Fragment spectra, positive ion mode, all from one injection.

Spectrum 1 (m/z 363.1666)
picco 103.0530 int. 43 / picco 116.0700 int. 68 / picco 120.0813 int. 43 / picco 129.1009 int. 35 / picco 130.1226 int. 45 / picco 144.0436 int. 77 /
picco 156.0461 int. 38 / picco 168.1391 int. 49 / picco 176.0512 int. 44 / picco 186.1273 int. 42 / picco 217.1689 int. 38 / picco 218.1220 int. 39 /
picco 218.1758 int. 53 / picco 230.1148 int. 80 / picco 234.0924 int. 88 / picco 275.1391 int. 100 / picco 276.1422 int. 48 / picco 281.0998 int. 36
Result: Small ions: 168.1391 C10H18NO+, 116.0700 C5H10NO2+. Retention 391 s.

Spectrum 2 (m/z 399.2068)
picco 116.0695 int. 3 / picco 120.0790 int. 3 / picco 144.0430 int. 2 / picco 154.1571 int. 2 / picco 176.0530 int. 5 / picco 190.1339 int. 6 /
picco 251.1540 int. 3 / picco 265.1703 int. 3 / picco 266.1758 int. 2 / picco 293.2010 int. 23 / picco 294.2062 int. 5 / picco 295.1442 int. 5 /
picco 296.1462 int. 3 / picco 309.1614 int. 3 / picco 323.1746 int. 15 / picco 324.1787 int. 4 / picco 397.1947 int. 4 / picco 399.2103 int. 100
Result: Formula candidates: C23H31N2O2S+ (96% of fragment height). Small ions: 154.1571 C10H20N+, 116.0695 C5H10NO2+. Retention 390 s.

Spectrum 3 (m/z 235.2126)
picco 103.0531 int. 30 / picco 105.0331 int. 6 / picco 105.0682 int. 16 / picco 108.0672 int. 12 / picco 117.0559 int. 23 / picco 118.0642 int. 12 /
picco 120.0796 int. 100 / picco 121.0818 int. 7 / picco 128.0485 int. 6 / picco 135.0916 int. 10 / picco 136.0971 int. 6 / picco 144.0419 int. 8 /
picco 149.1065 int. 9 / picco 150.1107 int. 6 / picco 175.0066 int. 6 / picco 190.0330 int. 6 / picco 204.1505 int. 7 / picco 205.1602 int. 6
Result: Formula candidates: C15H27N2+ (63% of fragment height). Retention 392 s.

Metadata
Species: Photorhabdus or Xenorhabdus
Instrument: impact
Preparation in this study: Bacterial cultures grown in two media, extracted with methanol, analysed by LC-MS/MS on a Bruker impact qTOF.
Material: bacterial culture extract
Method: Bruker impact qTOF LC-MS/MS
Extract: methanol
Project: PhotoXeno Thai screen
